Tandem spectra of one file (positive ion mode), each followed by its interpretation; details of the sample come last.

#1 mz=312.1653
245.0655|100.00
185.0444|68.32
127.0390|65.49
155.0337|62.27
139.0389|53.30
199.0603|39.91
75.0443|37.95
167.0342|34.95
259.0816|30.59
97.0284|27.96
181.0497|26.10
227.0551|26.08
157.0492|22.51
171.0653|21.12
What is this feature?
Composition C12H26NO8+; not identified further. This ion alone may not settle the call. tR 84 s.
Peak assignments: 75.0443 = C3H7O2+; 97.0284 = C5H5O2+; 127.0390 = C6H7O3+ loss of C6H19NO5; 139.0389 = C7H7O3+ loss of C5H19NO5; 155.0337 = C7H7O4+ loss of C5H19NO4; 157.0492 = C7H9O4+ loss of C5H17NO4; 167.0342 = C8H7O4+ loss of C4H19NO4; 171.0653 = C8H11O4+ loss of C4H15NO4; 181.0497 = C9H9O4+ loss of C3H17NO4; 199.0603 = C9H11O5+ loss of C3H15NO3

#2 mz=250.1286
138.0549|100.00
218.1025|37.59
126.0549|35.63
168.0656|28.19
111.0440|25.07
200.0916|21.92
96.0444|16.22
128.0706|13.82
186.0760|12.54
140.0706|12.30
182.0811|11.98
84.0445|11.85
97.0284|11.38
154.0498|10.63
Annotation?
Tentatively COC1OC(CO)C(OC)C(O)C1NC(C)=O or a related isomer (C10H19NO6, [M+H]+). tR 77 s.
Peak assignments: 84.0445 = C4H6NO+ loss of C6H14O5; 96.0444 = C5H6NO+ loss of C5H14O5; 97.0284 = C5H5O2+ loss of C5H15NO4; 111.0440 = C6H7O2+ loss of C4H13NO4; 126.0549 = C6H8NO2+ loss of C4H12O4; 128.0706 = C6H10NO2+ loss of C4H10O4; 138.0549 = C7H8NO2+ loss of C3H12O4; 140.0706 = C7H10NO2+ loss of C3H10O4; 154.0498 = C7H8NO3+ loss of C3H12O3; 168.0656 = C8H10NO3+ loss of C2H10O3; 182.0811 = C9H12NO3+ loss of CH8O3; 186.0760 = C8H12NO4+ loss of C2H8O2; 200.0916 = C9H14NO4+ loss of CH6O2; 218.1025 = C9H16NO5+ loss of CH4O

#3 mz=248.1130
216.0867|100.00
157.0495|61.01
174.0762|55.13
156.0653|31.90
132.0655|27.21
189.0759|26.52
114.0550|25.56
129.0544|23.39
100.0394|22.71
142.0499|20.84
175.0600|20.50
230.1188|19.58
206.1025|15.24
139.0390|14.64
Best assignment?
C10H18NO6+; most likely C10H17NO6 as [M+H]+. No structure assigned. tR 113 s.
Peak assignments: 100.0394 = C4H6NO2+ loss of C6H12O4; 114.0550 = C5H8NO2+ loss of C5H10O4; 129.0544 = C6H9O3+ loss of C4H9NO3; 132.0655 = C5H10NO3+ loss of C5H8O3; 139.0390 = C7H7O3+ loss of C3H11NO3; 142.0499 = C6H8NO3+ loss of C4H10O3; 156.0653 = C7H10NO3+ loss of C3H8O3; 157.0495 = C7H9O4+ loss of C3H9NO2; 174.0762 = C7H12NO4+ loss of C3H6O2; 175.0600 = C7H11O5+ loss of C3H7NO; 189.0759 = C8H13O5+ loss of C2H5NO; 206.1025 = C8H16NO5+ loss of C2H2O; 216.0867 = C9H14NO5+ loss of CH4O

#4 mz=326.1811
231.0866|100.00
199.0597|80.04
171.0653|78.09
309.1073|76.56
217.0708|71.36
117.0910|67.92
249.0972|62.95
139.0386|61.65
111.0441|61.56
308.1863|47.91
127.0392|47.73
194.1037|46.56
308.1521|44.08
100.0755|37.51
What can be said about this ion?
Tentative composition C13H28NO8+. This ion alone may not settle the call. tR 101 s.
Peak assignments: 100.0755 = C5H10NO+; 111.0441 = C6H7O2+; 117.0910 = C6H13O2+; 127.0392 = C6H7O3+ loss of C7H21NO5; 139.0386 = C7H7O3+ loss of C6H21NO5; 171.0653 = C8H11O4+ loss of C5H17NO4; 231.0866 = C10H15O6+ loss of C3H13NO2; 249.0972 = C10H17O7+ loss of C3H11NO

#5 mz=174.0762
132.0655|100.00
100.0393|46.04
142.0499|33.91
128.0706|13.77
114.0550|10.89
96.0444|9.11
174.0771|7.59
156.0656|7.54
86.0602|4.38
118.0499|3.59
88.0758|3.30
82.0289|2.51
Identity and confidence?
C7H12NO4+; most likely C7H11NO4 as [M+H]+. No structure assigned. tR 92 s.
Peak assignments: 86.0602 = C4H8NO+ loss of C3H4O3; 96.0444 = C5H6NO+ loss of C2H6O3; 100.0393 = C4H6NO2+ loss of C3H6O2; 114.0550 = C5H8NO2+ loss of C2H4O2; 128.0706 = C6H10NO2+ loss of CH2O2; 132.0655 = C5H10NO3+ loss of C2H2O; 142.0499 = C6H8NO3+ loss of CH4O; 156.0656 = C7H10NO3+ loss of H2O; 174.0771 = C7H12NO4+ precursor

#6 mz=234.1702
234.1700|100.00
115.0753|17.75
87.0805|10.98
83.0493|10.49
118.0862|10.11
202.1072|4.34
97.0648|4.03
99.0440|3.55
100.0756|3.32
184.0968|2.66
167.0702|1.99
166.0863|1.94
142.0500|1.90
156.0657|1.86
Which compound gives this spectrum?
Tentative composition C11H24NO4+. tR 62 s.
Peak assignments: 83.0493 = C5H7O+ loss of C6H17NO3; 87.0805 = C5H11O+ loss of C6H13NO3; 97.0648 = C6H9O+ loss of C5H15NO3; 99.0440 = C5H7O2+ loss of C6H17NO2; 100.0756 = C5H10NO+ loss of C6H14O3; 115.0753 = C6H11O2+ loss of C5H13NO2; 118.0862 = C5H12NO2+ loss of C6H12O2; 234.1700 = C11H24NO4+ precursor

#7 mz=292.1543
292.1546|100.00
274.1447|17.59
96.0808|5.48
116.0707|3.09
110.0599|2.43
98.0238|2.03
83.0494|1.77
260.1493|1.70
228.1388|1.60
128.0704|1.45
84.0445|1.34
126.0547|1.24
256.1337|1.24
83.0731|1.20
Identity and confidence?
C16H22NO4+; most likely C16H21NO4 as [M+H]+. No structure assigned. tR 112 s.
Peak assignments: 83.0494 = C5H7O+; 84.0445 = C4H6NO+; 96.0808 = C6H10N+ loss of C10H12O4; 98.0238 = C4H4NO2+ loss of C12H18O2; 110.0599 = C6H8NO+ loss of C10H14O3; 116.0707 = C5H10NO2+ loss of C11H12O2; 126.0547 = C6H8NO2+ loss of C10H14O2; 128.0704 = C6H10NO2+ loss of C10H12O2; 228.1388 = C15H18NO+ loss of CH2O2 + H2O; 256.1337 = C16H18NO2+ loss of 2 H2O; 274.1447 = C16H20NO3+ loss of H2O; 292.1546 = C16H22NO4+ precursor
Candidates for C16H21NO4 [M+H]+, with the chance of each: O=C1C=C2C(O)(CCCN3CCC4=CCC(O)CC423)CO1 0.19; O=C1CC2CC3C(=O)C4(O)N5CCCC13C4(C2)C(O)CC5 0.15; not listed 0.66

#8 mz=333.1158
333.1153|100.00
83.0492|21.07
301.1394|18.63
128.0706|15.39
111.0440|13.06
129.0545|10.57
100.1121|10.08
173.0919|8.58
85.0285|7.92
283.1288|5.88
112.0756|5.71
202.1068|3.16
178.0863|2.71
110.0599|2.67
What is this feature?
Tentative composition C12H22NaO9+. tR 82 s.

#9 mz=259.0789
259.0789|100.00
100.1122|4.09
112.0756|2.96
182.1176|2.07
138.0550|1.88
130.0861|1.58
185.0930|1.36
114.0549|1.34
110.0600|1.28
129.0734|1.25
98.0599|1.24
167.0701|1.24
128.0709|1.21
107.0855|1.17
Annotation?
Fragments with one fitting formula: 138.0550 C7H8NO2+, 128.0709 C6H10NO2+, 114.0549 C5H8NO2+, 112.0756 C6H10NO+, 110.0600 C6H8NO+, 107.0855 C8H11+, 98.0599 C5H8NO+. No formula scored well. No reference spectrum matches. tR 98 s.

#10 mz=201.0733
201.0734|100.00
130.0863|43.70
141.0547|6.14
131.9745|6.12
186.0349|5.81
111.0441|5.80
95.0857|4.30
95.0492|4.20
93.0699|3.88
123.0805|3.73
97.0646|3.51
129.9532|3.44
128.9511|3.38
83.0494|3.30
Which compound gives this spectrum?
Tentative composition C7H14NaO5+. This spectrum alone may not be enough to confirm it. tR 77 s.

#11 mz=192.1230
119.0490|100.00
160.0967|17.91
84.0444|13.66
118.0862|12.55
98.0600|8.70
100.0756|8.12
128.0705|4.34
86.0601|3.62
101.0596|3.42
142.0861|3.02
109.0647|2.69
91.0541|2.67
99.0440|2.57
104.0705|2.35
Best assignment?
C8H18NO4+; most likely C8H17NO4 as [M+H]+. No structure assigned. tR 59 s.

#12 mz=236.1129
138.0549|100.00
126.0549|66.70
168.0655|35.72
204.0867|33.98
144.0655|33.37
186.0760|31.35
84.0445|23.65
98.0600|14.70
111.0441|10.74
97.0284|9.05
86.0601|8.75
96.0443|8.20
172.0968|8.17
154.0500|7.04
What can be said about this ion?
[M+H]+ of C9H17NO6; probably Methyl 2-acetamido-2-deoxy-glucopyranoside, COC1OC(CO)C(O)C(O)C1NC(C)=O or a near isomer. tR 60 s.
Peak assignments: 84.0445 = C4H6NO+ loss of C5H12O5; 86.0601 = C4H8NO+ loss of C5H10O5; 96.0443 = C5H6NO+ loss of C4H12O5; 97.0284 = C5H5O2+ loss of C4H13NO4; 98.0600 = C5H8NO+ loss of C4H10O5; 111.0441 = C6H7O2+ loss of C3H11NO4; 126.0549 = C6H8NO2+ loss of C3H10O4; 138.0549 = C7H8NO2+ loss of C2H10O4; 144.0655 = C6H10NO3+ loss of C3H8O3; 154.0500 = C7H8NO3+ loss of C2H10O3; 168.0655 = C8H10NO3+ loss of CH8O3; 172.0968 = C8H14NO3+ loss of CH2O2 + H2O; 186.0760 = C8H12NO4+ loss of CH6O2; 204.0867 = C8H14NO5+ loss of CH4O

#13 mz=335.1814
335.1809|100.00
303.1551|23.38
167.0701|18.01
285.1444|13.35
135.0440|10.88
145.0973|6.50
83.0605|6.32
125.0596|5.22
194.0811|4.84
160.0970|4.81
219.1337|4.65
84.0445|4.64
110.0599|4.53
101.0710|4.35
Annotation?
Mass differences fit CH4O to 303.1551. Formula candidates: C14H27N2O7+ (96% of fragment height). Under C14H27N2O7+: fragments: 303.1551 C13H23N2O6+, 285.1444 C13H21N2O5+, 219.1337 C9H19N2O4+, 167.0701 C9H11O3+, 160.0970 C7H14NO3+, 145.0973 C6H13N2O2+, 135.0440 C8H7O2+, 125.0596 C7H9O2+, 110.0599 C6H8NO+, 101.0710 C4H9N2O+, 84.0445 C4H6NO+, 83.0605 C4H7N2+. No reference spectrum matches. tR 120 s.

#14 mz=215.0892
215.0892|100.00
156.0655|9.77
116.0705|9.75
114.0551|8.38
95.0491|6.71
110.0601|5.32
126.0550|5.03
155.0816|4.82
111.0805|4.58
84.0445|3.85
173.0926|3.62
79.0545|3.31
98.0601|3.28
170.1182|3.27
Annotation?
Tentative composition C8H16NaO5+. A better scan would help confirm this. tR 72 s.

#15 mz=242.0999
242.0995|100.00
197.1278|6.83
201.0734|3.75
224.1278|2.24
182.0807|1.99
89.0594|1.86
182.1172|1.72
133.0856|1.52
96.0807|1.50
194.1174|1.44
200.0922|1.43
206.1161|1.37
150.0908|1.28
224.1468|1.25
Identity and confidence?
C9H17NNaO5+; most likely C9H17NO5 as [M+Na]+. No structure assigned. Class: Organooxygen compounds. This ion alone may not settle the call. tR 109 s.
Peak assignments: 89.0594 = C4H9O2+ loss of C5H8NNaO3; 96.0807 = C6H10N+ loss of C3H7NaO5; 133.0856 = C6H13O3+ loss of C3H4NNaO2; 150.0908 = C9H12NO+ loss of H5NaO4; 182.0807 = C9H12NO3+ loss of H5NaO2; 200.0922 = C9H14NO4+ loss of H3NaO; 201.0734 = C7H14NaO5+ loss of C2H3N; 242.0995 = C9H17NNaO5+ precursor

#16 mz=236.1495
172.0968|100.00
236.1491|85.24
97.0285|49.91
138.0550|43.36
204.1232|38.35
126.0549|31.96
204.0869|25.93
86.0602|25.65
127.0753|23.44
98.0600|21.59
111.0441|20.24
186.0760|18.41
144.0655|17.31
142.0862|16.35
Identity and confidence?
Tentative composition C10H22NO5+. tR 73 s.
Peak assignments: 86.0602 = C4H8NO+ loss of C6H14O4; 97.0285 = C5H5O2+ loss of C5H17NO3; 98.0600 = C5H8NO+ loss of C5H14O4; 111.0441 = C6H7O2+ loss of C4H15NO3; 126.0549 = C6H8NO2+ loss of C4H14O3; 127.0753 = C7H11O2+ loss of C3H11NO3; 138.0550 = C7H8NO2+ loss of C3H14O3; 142.0862 = C7H12NO2+ loss of C3H10O3; 172.0968 = C8H14NO3+ loss of C2H8O2; 204.1232 = C9H18NO4+ loss of CH4O; 236.1491 = C10H22NO5+ precursor

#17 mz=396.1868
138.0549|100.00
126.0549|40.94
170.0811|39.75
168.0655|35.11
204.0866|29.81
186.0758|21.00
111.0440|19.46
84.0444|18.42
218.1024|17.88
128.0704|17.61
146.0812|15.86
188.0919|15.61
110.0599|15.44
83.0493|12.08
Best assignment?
Tentatively COC1OC(C)C(OC2OC(CO)C(O)C(OC)C2NC(C)=O)C(O)C1O or a related isomer (C16H29NO10, [M+H]+). tR 113 s.
Peak assignments: 83.0493 = C5H7O+; 84.0444 = C4H6NO+; 110.0599 = C6H8NO+; 111.0440 = C6H7O2+; 126.0549 = C6H8NO2+; 128.0704 = C6H10NO2+; 138.0549 = C7H8NO2+; 146.0812 = C6H12NO3+; 168.0655 = C8H10NO3+; 170.0811 = C8H12NO3+; 186.0758 = C8H12NO4+; 188.0919 = C8H14NO4+; 204.0866 = C8H14NO5+ loss of C8H16O5; 218.1024 = C9H16NO5+ loss of C7H14O5

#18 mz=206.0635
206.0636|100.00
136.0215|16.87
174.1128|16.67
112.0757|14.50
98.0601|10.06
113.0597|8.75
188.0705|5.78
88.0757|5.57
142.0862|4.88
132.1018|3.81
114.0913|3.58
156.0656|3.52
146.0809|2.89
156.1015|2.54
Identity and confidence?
No formula scored well. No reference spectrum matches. tR 107 s.

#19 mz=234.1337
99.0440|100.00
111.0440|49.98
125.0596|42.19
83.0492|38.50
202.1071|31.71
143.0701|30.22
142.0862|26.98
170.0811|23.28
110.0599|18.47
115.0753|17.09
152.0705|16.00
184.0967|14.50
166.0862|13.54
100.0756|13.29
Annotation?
Tentatively N-(4-hydroxy-2,5-dimethoxy-6-methyloxan-3-yl)acetamide, COC1OC(C)C(OC)C(O)C1NC(C)=O or a related isomer (C10H19NO5, [M+H]+). tR 91 s.
Peak assignments: 83.0492 = C5H7O+ loss of C5H13NO4; 99.0440 = C5H7O2+ loss of C5H13NO3; 100.0756 = C5H10NO+ loss of C5H10O4; 110.0599 = C6H8NO+ loss of C4H12O4; 111.0440 = C6H7O2+ loss of C4H13NO3; 115.0753 = C6H11O2+ loss of C4H9NO3; 125.0596 = C7H9O2+ loss of C3H11NO3; 142.0862 = C7H12NO2+ loss of C3H8O3; 143.0701 = C7H11O3+ loss of C3H9NO2; 152.0705 = C8H10NO2+ loss of C2H10O3; 166.0862 = C9H12NO2+ loss of CH8O3; 170.0811 = C8H12NO3+ loss of C2H8O2; 184.0967 = C9H14NO3+ loss of CH6O2; 202.1071 = C9H16NO4+ loss of CH4O

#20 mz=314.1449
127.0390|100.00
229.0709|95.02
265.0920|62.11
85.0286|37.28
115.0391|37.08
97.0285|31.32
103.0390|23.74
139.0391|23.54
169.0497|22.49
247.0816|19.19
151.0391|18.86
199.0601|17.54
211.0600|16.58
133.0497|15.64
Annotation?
Tentatively COC(=O)C1(OC)CC(O)C(O)C(C(O)C(O)CO)O1 or a related isomer (C11H20O9, [M+NH4]+). tR 66 s.
Peak assignments: 85.0286 = C4H5O2+; 97.0285 = C5H5O2+; 103.0390 = C4H7O3+; 115.0391 = C5H7O3+ loss of C6H17NO6; 127.0390 = C6H7O3+ loss of C5H17NO6; 133.0497 = C5H9O4+ loss of C6H15NO5; 139.0391 = C7H7O3+ loss of C4H17NO6; 151.0391 = C8H7O3+ loss of C3H17NO6; 169.0497 = C8H9O4+ loss of C3H15NO5; 199.0601 = C9H11O5+ loss of C2H13NO4; 211.0600 = C10H11O5+ loss of CH13NO4; 229.0709 = C10H13O6+ loss of CH11NO3; 247.0816 = C10H15O7+ loss of CH9NO2; 265.0920 = C10H17O8+ loss of CH7NO
Candidates for C11H20O9 [M+NH4]+, with the chance of each: COC(=O)C1(OC)CC(O)C(O)C(C(O)C(O)CO)O1 0.20; not listed 0.80

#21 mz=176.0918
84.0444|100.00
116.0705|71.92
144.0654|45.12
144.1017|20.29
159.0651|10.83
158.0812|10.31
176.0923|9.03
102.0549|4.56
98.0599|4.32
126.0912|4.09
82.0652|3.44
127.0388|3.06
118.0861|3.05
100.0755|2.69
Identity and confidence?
[M+H]+ of C7H13NO4; best candidate, uncertain: dimethyl 2-aminopentanedioate, COC(=O)CCC(N)C(=O)OC. tR 60 s.
Peak assignments: 84.0444 = C4H6NO+ loss of C3H8O3; 98.0599 = C5H8NO+ loss of C2H6O3; 102.0549 = C4H8NO2+ loss of C3H6O2; 116.0705 = C5H10NO2+ loss of C2H4O2; 144.0654 = C6H10NO3+ loss of CH4O; 158.0812 = C7H12NO3+ loss of H2O; 159.0651 = C7H11O4+ loss of NH3; 176.0923 = C7H14NO4+ precursor
Candidates for C7H13NO4 [M+H]+, with the chance of each: dimethyl 2-aminopentanedioate, COC(=O)CCC(N)C(=O)OC 0.70; not listed 0.30

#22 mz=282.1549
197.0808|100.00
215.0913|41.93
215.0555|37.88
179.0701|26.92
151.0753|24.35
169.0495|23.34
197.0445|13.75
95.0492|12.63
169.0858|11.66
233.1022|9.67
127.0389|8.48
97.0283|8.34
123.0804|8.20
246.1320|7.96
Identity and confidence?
Tentative composition C11H24NO7+. tR 100 s.
Peak assignments: 95.0492 = C6H7O+ loss of C5H17NO6; 97.0283 = C5H5O2+ loss of C6H19NO5; 123.0804 = C8H11O+ loss of C3H13NO6; 127.0389 = C6H7O3+ loss of C5H17NO4; 151.0753 = C9H11O2+ loss of C2H13NO5; 169.0495 = C8H9O4+ loss of C3H15NO3; 169.0858 = C9H13O3+ loss of C2H11NO4; 179.0701 = C10H11O3+ loss of CH13NO4; 197.0808 = C10H13O4+ loss of CH11NO3; 215.0913 = C10H15O5+ loss of CH9NO2; 233.1022 = C10H17O6+ loss of CH7NO

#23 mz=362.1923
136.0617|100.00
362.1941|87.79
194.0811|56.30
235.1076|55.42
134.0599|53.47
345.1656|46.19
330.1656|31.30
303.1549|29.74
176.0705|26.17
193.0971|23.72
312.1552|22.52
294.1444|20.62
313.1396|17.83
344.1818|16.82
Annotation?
C15H28N3O7+; most likely C15H27N3O7 as [M+H]+. No structure assigned. A better scan would help confirm this. tR 58 s.
Peak assignments: 134.0599 = C8H8NO+; 176.0705 = C10H10NO2+ loss of C5H18N2O5; 193.0971 = C10H13N2O2+ loss of C5H15NO5; 194.0811 = C10H12NO3+ loss of C5H16N2O4; 235.1076 = C12H15N2O3+ loss of C3H13NO4; 294.1444 = C14H20N3O4+ loss of CH8O3; 303.1549 = C13H23N2O6+ loss of C2H5NO; 312.1552 = C14H22N3O5+ loss of CH6O2; 313.1396 = C14H21N2O6+ loss of CH7NO; 330.1656 = C14H24N3O6+ loss of CH4O; 344.1818 = C15H26N3O6+ loss of H2O; 345.1656 = C15H25N2O7+ loss of NH3; 362.1941 = C15H28N3O7+ precursor

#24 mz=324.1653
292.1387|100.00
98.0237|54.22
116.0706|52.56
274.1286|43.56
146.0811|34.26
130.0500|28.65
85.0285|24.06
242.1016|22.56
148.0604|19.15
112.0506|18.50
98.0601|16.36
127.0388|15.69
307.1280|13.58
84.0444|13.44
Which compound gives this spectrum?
Tentative composition C13H26NO8+. This ion alone may not settle the call. tR 119 s.
Peak assignments: 84.0444 = C4H6NO+; 85.0285 = C4H5O2+; 98.0237 = C4H4NO2+; 98.0601 = C5H8NO+; 116.0706 = C5H10NO2+; 127.0388 = C6H7O3+ loss of C7H19NO5; 130.0500 = C5H8NO3+ loss of C8H18O5; 146.0811 = C6H12NO3+ loss of C7H14O5; 148.0604 = C5H10NO4+ loss of C8H16O4; 242.1016 = C11H16NO5+ loss of C2H10O3; 274.1286 = C12H20NO6+ loss of CH6O2; 292.1387 = C12H22NO7+ loss of CH4O

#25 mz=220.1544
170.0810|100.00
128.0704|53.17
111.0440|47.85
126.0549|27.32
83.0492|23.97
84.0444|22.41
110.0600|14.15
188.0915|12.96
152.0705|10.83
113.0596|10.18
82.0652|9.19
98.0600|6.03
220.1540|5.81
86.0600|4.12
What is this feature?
C10H22NO4+; most likely C10H21NO4 as [M+H]+. No structure assigned. Much of the strong signal is not assigned to this ion. tR 110 s.

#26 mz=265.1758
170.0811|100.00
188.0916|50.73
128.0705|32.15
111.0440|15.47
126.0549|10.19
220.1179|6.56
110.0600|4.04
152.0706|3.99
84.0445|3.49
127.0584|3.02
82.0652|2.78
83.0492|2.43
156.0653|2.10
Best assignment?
C11H25N2O5+; most likely C11H21NO5 as [M+NH4]+. No structure assigned. tR 90 s.
Peak assignments: 110.0600 = C6H8NO+ loss of C5H17NO4; 111.0440 = C6H7O2+ loss of C5H18N2O3; 126.0549 = C6H8NO2+ loss of C5H17NO3; 128.0705 = C6H10NO2+ loss of C5H15NO3; 170.0811 = C8H12NO3+ loss of C3H13NO2; 188.0916 = C8H14NO4+ loss of C3H11NO; 220.1179 = C9H18NO5+ loss of C2H7N

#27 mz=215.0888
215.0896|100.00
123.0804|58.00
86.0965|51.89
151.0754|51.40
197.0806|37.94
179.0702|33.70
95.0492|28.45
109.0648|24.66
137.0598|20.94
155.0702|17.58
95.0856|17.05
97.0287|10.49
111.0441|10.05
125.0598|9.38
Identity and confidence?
No formula scored well. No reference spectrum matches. tR 96 s.

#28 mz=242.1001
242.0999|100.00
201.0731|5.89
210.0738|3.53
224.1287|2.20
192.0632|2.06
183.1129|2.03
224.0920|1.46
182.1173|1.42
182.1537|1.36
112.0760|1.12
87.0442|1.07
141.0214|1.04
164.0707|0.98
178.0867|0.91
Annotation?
Tentative composition C9H17NNaO5+. tR 65 s.
Peak assignments: 87.0442 = C4H7O2+ loss of C5H10NNaO3; 112.0760 = C6H10NO+ loss of C3H7NaO4; 164.0707 = C9H10NO2+ loss of H7NaO3; 201.0731 = C7H14NaO5+ loss of C2H3N; 210.0738 = C8H13NNaO4+ loss of CH4O; 242.0999 = C9H17NNaO5+ precursor

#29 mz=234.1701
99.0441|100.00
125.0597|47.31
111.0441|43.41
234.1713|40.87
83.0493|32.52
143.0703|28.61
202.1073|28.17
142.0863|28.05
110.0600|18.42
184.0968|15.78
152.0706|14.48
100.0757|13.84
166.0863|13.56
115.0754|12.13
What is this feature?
Tentative composition C11H24NO4+. tR 86 s.
Peak assignments: 83.0493 = C5H7O+ loss of C6H17NO3; 99.0441 = C5H7O2+ loss of C6H17NO2; 100.0757 = C5H10NO+ loss of C6H14O3; 110.0600 = C6H8NO+ loss of C5H16O3; 111.0441 = C6H7O2+ loss of C5H17NO2; 115.0754 = C6H11O2+ loss of C5H13NO2; 125.0597 = C7H9O2+ loss of C4H15NO2; 234.1713 = C11H24NO4+ precursor

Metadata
Source given for the study: environmental samples
MS platform: Q Exactive
Study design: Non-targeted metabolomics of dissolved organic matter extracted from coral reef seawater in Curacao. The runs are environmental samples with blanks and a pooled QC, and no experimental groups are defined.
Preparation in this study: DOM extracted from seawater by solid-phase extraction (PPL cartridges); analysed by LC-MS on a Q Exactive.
Method: Q Exactive LC-MS
Setting: coral reef
Material: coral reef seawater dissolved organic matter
Extract: solid-phase extraction (PPL)
Dataset: DOM - Curacao Coral Reef
MassIVE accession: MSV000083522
